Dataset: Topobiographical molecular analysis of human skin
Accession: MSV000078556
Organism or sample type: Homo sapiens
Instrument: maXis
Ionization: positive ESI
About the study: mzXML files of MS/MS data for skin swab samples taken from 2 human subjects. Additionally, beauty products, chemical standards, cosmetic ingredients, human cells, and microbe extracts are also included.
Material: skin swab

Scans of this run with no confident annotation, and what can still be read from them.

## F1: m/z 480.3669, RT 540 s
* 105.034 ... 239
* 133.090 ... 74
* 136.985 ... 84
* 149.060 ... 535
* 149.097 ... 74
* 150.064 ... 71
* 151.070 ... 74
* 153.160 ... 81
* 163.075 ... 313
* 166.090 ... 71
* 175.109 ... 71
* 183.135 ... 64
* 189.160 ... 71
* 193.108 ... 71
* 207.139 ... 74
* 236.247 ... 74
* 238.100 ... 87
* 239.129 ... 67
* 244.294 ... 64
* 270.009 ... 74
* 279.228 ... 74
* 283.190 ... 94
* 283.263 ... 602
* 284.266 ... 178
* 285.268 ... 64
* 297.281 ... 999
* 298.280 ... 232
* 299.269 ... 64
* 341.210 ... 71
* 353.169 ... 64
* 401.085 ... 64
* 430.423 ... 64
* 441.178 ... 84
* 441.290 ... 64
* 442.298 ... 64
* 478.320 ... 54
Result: Likely formula C28H46O5 ([M+NH4]+, ion C28H50NO5+).
Fragment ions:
- 299.269 C22H35+
- 283.263 C18H35O2+
- 283.190 C16H27O4+
- 279.228 C18H31O2+
- 207.139 C13H19O2+
- 193.108 C8H17O5+
- 183.135 C11H19O2+
- 175.109 C12H15O+
- 163.075 C10H11O2+
- 149.097 C10H13O+
- 149.060 C9H9O2+
- 105.034 C7H5O+

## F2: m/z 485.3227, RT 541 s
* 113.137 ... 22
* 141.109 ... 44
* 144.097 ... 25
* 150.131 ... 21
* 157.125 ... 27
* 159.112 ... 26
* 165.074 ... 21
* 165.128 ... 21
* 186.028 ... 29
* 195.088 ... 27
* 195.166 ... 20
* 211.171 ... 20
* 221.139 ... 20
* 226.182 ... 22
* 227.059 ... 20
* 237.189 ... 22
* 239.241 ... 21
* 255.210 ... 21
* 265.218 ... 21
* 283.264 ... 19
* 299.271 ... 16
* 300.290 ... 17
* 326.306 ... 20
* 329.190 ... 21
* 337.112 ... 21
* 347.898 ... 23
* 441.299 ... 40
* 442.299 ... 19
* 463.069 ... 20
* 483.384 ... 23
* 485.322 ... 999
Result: Composition C28H46NaO5+; not identified further. This ion alone may not settle the call.

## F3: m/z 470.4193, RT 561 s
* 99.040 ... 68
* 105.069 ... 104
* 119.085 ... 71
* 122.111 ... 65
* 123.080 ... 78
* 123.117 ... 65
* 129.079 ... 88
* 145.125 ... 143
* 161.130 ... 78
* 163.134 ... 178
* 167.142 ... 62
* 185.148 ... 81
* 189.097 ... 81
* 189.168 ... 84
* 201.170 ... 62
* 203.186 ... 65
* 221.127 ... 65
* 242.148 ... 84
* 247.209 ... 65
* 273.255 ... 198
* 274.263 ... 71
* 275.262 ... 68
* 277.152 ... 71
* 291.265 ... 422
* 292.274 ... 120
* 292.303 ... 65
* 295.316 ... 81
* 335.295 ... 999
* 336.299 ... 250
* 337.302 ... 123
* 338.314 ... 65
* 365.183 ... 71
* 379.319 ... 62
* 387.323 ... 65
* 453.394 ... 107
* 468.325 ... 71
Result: Best ion formula, uncertain: C28H56NO4+. Much of the strong signal is not assigned to this ion.
